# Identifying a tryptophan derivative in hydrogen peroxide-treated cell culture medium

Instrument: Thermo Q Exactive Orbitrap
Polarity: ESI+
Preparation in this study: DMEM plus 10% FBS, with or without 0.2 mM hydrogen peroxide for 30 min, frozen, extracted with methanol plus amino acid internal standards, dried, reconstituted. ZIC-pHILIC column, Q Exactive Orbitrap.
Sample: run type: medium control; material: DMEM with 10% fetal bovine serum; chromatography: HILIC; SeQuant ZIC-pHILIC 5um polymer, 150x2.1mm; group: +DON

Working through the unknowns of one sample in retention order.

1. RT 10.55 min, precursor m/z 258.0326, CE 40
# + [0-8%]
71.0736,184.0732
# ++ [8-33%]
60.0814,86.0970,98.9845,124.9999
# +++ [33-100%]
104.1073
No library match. No confident formula. The spectrum may be mixed.

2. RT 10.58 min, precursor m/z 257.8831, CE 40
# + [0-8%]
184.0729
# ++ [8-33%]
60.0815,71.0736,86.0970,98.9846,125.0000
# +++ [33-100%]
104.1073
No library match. No confident formula. The spectrum may be mixed.

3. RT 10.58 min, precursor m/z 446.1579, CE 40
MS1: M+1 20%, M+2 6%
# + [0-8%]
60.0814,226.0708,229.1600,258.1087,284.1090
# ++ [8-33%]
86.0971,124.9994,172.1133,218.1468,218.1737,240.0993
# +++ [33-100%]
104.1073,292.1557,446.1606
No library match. No confident formula.

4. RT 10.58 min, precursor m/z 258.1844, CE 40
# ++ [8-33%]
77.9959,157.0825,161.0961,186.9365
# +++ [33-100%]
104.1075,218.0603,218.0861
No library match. No confident formula. The spectrum may be mixed.

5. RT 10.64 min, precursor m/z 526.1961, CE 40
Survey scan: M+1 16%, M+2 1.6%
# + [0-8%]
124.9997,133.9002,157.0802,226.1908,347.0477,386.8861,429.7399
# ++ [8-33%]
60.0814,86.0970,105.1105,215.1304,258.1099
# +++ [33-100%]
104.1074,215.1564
Likely multiply charged ion. Another ion of the same compound would help confirm this.

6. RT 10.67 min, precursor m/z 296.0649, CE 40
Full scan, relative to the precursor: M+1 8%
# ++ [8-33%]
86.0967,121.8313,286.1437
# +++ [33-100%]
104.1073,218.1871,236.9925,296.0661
Best ion formula, uncertain: C8H20KNO6P+.
Annotated peaks: 296.0661: C8H20KNO6P+ precursor | 236.9925: C5H11KO6P+ | 104.1073: C5H14NO+ | 86.0967: C5H12N+

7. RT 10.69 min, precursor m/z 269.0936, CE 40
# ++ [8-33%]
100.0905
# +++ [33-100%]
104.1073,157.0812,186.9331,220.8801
Likely multiply charged ion. Another ion of the same compound would help confirm this.

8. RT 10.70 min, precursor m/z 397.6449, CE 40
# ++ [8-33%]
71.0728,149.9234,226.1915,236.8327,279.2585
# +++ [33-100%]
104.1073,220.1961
Likely multiply charged ion. Another ion of the same compound would help confirm this.

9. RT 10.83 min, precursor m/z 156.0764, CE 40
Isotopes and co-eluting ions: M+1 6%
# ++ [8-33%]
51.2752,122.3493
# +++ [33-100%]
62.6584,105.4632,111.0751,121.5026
Ion formula C6H10N3O2+; adduct and structure open. This scan alone may not settle the call. Some main peaks are unassigned, so the spectrum may be mixed.

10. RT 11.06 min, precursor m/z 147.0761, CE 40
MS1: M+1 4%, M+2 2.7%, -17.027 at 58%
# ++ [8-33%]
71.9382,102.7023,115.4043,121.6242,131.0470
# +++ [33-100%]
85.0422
Likely formula C5H10N2O3 ([M+H]+, ion C5H11N2O3+). Some main peaks are unassigned, so the spectrum may be mixed.

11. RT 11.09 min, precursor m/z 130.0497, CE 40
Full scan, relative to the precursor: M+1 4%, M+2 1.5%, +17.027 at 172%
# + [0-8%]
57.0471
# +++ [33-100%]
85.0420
Ion formula C5H8NO3+; adduct and structure open. Another ion of the same compound would help confirm this. Some main peaks are unassigned, so the spectrum may be mixed.

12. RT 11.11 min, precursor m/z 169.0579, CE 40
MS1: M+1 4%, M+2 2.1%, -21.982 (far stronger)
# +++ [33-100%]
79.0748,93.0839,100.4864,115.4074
Ion formula C5H10N2NaO3+; adduct and structure open. Another ion of the same compound would help confirm this. Some main peaks are unassigned, so the spectrum may be mixed.

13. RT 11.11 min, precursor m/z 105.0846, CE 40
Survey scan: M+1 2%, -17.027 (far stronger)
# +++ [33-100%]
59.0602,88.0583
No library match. No confident formula. Mass differences fit NH3 to 88.0583.

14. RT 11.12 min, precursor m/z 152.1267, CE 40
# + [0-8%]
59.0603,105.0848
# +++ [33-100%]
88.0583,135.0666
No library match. No confident formula. The spectrum may be mixed.

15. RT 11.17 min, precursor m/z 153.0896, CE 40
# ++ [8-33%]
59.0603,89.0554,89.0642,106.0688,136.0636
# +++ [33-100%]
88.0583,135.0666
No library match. No confident formula. The spectrum may be mixed.

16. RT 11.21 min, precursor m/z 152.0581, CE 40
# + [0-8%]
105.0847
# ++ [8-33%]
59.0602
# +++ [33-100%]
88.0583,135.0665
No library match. No confident formula. The spectrum may be mixed.

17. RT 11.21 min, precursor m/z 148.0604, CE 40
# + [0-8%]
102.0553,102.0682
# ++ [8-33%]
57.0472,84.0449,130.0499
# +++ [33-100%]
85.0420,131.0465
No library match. No confident formula. The spectrum may be mixed.

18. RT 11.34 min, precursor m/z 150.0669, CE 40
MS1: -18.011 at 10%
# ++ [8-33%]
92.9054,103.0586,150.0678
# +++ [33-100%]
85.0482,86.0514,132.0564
Best ion formula, uncertain: C5H10NO4+. The selected precursor is its M+2 isotope peak.

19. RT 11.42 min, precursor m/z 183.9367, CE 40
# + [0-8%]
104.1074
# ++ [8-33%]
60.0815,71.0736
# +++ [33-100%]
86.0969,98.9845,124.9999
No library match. No confident formula. The spectrum may be mixed.

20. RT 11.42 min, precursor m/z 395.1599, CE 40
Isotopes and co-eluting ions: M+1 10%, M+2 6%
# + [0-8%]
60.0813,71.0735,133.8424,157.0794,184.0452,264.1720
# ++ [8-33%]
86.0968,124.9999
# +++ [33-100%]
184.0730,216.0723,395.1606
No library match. Tentative formulas, best first: C12H32N2O8PS+ 0.37.

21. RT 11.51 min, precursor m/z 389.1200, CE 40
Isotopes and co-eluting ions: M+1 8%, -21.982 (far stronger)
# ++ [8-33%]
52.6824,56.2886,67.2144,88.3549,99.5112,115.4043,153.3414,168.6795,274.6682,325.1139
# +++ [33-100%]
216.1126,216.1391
Best ion formula, uncertain: C10H28N2NaO8P2+. Another ion of the same compound would help confirm this.

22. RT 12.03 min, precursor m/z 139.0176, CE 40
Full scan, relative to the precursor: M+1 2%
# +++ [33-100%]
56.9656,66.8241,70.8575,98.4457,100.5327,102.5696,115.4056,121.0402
Probably not a sample metabolite as such: calcium adduct ion, CaC4H7N2O+.
